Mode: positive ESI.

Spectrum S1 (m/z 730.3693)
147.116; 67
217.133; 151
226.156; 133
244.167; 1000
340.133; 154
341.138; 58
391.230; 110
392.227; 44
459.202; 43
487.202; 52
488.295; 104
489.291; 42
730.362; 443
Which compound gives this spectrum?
C35H52N7O8S+; most likely C35H51N7O8S as [M+H]+. No structure assigned. A better scan would help confirm this. Estimated probability 0.92. It comes off at 159 s.
Fragment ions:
- 147.116 C11H15+
- 217.133 C13H17N2O+
- 226.156 C11H20N3O2+
- 730.362 precursor
Chance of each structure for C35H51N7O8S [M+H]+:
- CSCCC(NC(=O)C1CCC(=O)N1)C(=O)N1CCCC1C(=O)NC(Cc1ccccc1)C(=O)N1CCCC1C(=O)NC(CCCCN)C(=O)O (in silico): 20%
- other: 80%

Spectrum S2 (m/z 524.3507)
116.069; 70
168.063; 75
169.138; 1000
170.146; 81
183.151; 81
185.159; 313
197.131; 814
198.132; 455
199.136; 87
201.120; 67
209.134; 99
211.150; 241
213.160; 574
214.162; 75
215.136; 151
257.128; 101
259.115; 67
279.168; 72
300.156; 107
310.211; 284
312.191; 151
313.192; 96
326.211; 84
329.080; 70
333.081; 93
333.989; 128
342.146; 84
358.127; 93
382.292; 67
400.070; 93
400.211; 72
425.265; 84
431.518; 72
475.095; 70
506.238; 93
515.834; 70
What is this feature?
C26H46N5O6+; most likely C26H45N5O6 as [M+H]+. No structure assigned. A better scan would help confirm this. Estimated probability 0.79. It comes off at 157 s.
Fragment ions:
- 183.151 C10H19N2O+
- 197.131 C15H17+
- 209.134 C16H17+
- 211.150 C16H19+
- 213.160 C11H21N2O2+
- 257.128 C15H17N2O2+
- 259.115 C12H19O6+
- 300.156 C13H22N3O5+
- 326.211 C16H28N3O4+
- 425.265 C22H37N2O6+ (loss of C4H9N3)
Chance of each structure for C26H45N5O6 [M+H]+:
- CC(C)CC(NC(=O)C(N)C(C)C)C(=O)N1CCCC1C(=O)NC(C(=O)N1CCCC1C(=O)O)C(C)C: 43%
- other: 57%

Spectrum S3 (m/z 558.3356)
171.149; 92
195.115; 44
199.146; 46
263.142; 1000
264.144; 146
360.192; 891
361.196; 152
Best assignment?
Likely CC(C)C(N)C(=O)NC(C(=O)N1CCCC1C(=O)N1CCCC1C(=O)NC(Cc1ccccc1)C(=O)O)C(C)C or a close isomer (C29H43N5O6, [M+H]+). Estimated probability 0.77. It comes off at 161 s.
Fragment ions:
- 171.149 C9H19N2O+
- 263.142 C19H19O+
- 360.192 C19H26N3O4+
Chance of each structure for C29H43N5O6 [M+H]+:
- CC(C)C(N)C(=O)NC(C(=O)N1CCCC1C(=O)N1CCCC1C(=O)NC(Cc1ccccc1)C(=O)O)C(C)C: 77%
- other: 23%

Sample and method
Sample origin: Pseudomonas aeruginosa
MS platform: microTOF LC
Strain: PA14
Extract: ethyl acetate/methanol
Genotype: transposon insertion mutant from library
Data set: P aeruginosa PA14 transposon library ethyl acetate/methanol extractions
